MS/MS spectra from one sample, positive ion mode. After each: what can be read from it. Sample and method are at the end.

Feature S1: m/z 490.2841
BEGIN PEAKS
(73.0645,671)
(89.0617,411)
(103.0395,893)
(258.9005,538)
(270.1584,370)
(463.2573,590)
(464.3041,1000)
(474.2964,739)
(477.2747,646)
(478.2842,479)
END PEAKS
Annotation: Low-mass fragments fit 103.0395 C4H7O3+. No formula scored well. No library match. Elutes at 299 s.

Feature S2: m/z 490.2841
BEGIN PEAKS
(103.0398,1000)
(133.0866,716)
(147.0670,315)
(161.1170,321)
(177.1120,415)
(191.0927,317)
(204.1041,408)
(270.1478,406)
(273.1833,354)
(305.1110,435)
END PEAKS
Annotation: Low-mass fragments fit 147.0670 C7H7N4+, 133.0866 C6H13O3+, 103.0398 C4H7O3+. No formula scored well. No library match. Elutes at 299 s.

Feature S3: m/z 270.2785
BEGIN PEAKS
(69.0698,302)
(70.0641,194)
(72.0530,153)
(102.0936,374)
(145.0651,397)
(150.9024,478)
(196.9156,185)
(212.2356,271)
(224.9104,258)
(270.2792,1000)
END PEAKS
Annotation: Best ion formula, uncertain: C17H36NO+. A better scan would help confirm this. Elutes at 295 s.

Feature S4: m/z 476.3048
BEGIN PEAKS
(87.0439,229) C4H7O2+
(89.0594,1000) C4H9O2+
(130.0975,131)
(249.1363,379) C14H19NO3+•
(250.1418,636)
(330.7675,112)
(331.7224,88)
(347.7601,375)
(359.2055,262)
(364.8063,207)
END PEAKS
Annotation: Best ion formula, uncertain: C20H46NO11+. Confidence 0.69. Elutes at 305 s.

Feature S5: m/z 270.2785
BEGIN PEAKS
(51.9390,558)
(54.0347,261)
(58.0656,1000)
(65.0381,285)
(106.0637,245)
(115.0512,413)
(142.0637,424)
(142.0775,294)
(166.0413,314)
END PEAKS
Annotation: Best ion formula, uncertain: C17H36NO+. A better scan would help confirm this. Elutes at 306 s.

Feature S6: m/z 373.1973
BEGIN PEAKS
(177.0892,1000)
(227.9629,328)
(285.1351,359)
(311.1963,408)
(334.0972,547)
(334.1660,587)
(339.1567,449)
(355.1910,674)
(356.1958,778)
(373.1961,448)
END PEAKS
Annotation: Best ion formula, uncertain: C20H30NaO5+. A better scan would help confirm this. Elutes at 306 s.

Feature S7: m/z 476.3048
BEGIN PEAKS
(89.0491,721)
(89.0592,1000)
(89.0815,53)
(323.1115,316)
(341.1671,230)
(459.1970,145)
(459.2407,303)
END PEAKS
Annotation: [M+NH4]+ of C20H42O11, probably decaethylene glycol, OCCOCCOCCOCCOCCOCCOCCOCCOCCOCCO. Some main peaks are unassigned, so the spectrum may be mixed. Elutes at 302 s.

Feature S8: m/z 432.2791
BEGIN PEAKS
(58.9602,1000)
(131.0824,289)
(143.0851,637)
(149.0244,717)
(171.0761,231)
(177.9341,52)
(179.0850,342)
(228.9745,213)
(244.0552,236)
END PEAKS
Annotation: Best ion formula, uncertain: C18H42NO10+. A better scan would help confirm this. Some main peaks are unassigned, so the spectrum may be mixed. Elutes at 301 s.

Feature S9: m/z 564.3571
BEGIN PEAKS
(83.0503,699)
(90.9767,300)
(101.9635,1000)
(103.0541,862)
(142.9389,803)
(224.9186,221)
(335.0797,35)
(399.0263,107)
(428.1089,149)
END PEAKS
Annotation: Best ion formula, uncertain: C24H54NO13+. A better scan would help confirm this. Some main peaks are unassigned, so the spectrum may be mixed. Elutes at 304 s.

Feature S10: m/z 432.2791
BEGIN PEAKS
(86.0060,138)
(89.0602,1000) C4H9O2+
(133.0857,475) C6H13O3+
(236.8538,174)
(245.1120,354)
(258.9236,128)
(329.1466,180)
(381.2365,181)
(388.7441,124)
(417.1573,179)
END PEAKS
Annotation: Best ion formula, uncertain: C18H42NO10+. Confidence 0.55. Elutes at 307 s.

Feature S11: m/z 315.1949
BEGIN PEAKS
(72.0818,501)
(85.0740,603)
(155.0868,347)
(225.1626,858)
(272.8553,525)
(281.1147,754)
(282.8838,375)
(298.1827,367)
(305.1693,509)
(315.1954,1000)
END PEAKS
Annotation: Best ion formula, uncertain: C20H27O3+. Some main peaks are unassigned, so the spectrum may be mixed. Elutes at 304 s.

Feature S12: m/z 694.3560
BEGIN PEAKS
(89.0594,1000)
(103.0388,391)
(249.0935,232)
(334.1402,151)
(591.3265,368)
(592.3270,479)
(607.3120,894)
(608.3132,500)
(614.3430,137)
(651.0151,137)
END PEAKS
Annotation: Low-mass fragments fit 103.0388 C4H7O3+, 89.0594 C4H9O2+. No formula scored well. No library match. Elutes at 303 s.

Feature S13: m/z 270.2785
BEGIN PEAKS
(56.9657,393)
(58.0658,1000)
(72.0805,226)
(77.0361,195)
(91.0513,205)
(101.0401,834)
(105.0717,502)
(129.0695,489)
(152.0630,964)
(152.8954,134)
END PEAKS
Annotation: Best ion formula, uncertain: C17H36NO+. Some main peaks are unassigned, so the spectrum may be mixed. Elutes at 296 s.

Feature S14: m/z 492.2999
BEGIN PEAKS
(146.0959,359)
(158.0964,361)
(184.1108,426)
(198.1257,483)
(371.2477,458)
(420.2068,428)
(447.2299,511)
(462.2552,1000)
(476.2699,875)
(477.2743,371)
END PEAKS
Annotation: Best ion formula, uncertain: C33H38N3O+. Elutes at 297 s.

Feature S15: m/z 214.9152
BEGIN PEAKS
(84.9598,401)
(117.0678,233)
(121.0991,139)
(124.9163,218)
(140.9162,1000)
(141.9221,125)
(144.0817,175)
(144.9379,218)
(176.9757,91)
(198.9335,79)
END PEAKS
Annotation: Reads as inorganic or metal-containing ion. Confidence 0.80. Elutes at 304 s.

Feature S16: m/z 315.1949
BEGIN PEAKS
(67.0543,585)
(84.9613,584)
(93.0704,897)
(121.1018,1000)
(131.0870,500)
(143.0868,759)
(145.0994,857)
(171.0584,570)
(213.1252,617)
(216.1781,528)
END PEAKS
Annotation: Composition C20H27O3+; not identified further. Some main peaks are unassigned, so the spectrum may be mixed. Elutes at 305 s.

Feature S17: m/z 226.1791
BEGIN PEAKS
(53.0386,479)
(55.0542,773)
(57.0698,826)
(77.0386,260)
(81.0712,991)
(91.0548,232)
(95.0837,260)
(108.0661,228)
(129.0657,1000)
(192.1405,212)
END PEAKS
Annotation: Best ion formula, uncertain: C13H24NO2+. Elutes at 299 s.

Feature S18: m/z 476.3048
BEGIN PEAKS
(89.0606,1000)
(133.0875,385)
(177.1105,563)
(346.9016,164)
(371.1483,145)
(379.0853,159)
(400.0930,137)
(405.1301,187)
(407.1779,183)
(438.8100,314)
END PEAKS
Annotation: [M+NH4]+ of C20H42O11, probably decaethylene glycol, OCCOCCOCCOCCOCCOCCOCCOCCOCCOCCO. Elutes at 302 s.

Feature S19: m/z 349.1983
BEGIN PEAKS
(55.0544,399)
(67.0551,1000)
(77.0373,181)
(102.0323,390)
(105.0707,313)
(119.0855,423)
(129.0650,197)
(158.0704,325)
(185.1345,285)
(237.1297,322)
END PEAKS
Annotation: Low-mass fragments fit 119.0855 C9H11+, 105.0707 C8H9+, 55.0544 C4H7+. No formula scored well. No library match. Elutes at 306 s.

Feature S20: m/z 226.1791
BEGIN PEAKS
(57.0686,149)
(69.0710,261) C5H9+
(71.0492,479) C4H7O+
(83.0859,1000) C6H11+
(86.0963,473) C5H12N+
(100.0772,543)
(107.0857,270) C8H11+
(163.1445,133)
(181.1002,355)
(186.0771,222)
END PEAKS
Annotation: Best ion formula, uncertain: C13H24NO2+. Confidence 0.69. Elutes at 303 s.

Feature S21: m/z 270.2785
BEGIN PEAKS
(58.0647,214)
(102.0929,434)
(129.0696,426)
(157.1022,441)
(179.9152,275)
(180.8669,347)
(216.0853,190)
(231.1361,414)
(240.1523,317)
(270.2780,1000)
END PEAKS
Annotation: Low-mass fragments fit 58.0647 C3H8N+. No formula scored well. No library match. Elutes at 296 s.

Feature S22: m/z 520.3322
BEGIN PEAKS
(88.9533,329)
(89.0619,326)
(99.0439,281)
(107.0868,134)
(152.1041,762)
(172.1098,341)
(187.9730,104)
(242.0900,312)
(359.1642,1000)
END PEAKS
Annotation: Composition C22H50NO12+; not identified further. A better scan would help confirm this. Some main peaks are unassigned, so the spectrum may be mixed. Elutes at 301 s.

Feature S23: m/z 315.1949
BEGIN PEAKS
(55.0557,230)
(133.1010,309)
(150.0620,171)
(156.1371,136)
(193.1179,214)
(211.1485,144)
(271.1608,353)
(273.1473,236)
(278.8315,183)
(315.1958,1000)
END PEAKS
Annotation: Best ion formula, uncertain: C20H27O3+. A better scan would help confirm this. Elutes at 295 s.

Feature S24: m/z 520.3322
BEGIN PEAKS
(69.0698,290) C5H9+
(85.0642,316) C5H9O+
(89.0595,1000) C4H9O2+
(90.0648,321)
(110.0971,269)
(133.0860,609) C6H13O3+
(224.1068,208) C15H14NO+
(243.8792,403)
(278.9102,253)
(319.0131,672)
END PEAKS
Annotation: Best ion formula, uncertain: C22H50NO12+. Confidence 0.74. Elutes at 301 s.

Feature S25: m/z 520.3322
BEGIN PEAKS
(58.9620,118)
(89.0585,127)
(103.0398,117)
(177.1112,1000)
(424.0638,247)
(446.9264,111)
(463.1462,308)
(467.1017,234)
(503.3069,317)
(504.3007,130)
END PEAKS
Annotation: Best ion formula, uncertain: C22H50NO12+. Elutes at 301 s.

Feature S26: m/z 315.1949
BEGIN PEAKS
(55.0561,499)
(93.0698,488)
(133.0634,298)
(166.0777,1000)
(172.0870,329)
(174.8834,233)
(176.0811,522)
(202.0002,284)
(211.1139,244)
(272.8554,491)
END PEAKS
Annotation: Best ion formula, uncertain: C20H27O3+. Some main peaks are unassigned, so the spectrum may be mixed. Elutes at 295 s.

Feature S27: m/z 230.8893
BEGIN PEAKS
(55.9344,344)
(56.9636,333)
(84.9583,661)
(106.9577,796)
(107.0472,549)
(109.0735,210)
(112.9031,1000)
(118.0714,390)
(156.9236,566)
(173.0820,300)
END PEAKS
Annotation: Reads as inorganic or metal-containing ion. Confidence 0.65. Elutes at 296 s.

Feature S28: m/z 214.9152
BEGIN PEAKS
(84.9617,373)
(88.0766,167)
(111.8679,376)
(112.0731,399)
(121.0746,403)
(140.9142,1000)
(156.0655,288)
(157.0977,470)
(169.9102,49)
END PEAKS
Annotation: Reads as inorganic or metal-containing ion. A better scan would help confirm this. Confidence 0.78. Elutes at 295 s.

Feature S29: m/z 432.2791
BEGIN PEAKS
(89.0591,1000) C4H9O2+
(146.0946,463)
(146.1201,52)
(195.1253,635) C11H17NO2+•
(381.1253,153)
(386.7989,164)
(393.7191,113)
(415.2515,537)
(416.2415,81)
(417.1645,214)
END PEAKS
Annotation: Best ion formula, uncertain: C18H42NO10+. A better scan would help confirm this. Confidence 0.77. Elutes at 297 s.

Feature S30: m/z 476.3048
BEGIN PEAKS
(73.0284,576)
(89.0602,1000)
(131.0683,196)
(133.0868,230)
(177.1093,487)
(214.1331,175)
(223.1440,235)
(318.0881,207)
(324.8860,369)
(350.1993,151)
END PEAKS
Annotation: [M+NH4]+ of C20H42O11, probably decaethylene glycol, OCCOCCOCCOCCOCCOCCOCCOCCOCCOCCO. Elutes at 304 s.

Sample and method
Sample origin: Tolypocladium inflatum
Mass spectrometer: 6545 Q-TOF LC/MS
Preparation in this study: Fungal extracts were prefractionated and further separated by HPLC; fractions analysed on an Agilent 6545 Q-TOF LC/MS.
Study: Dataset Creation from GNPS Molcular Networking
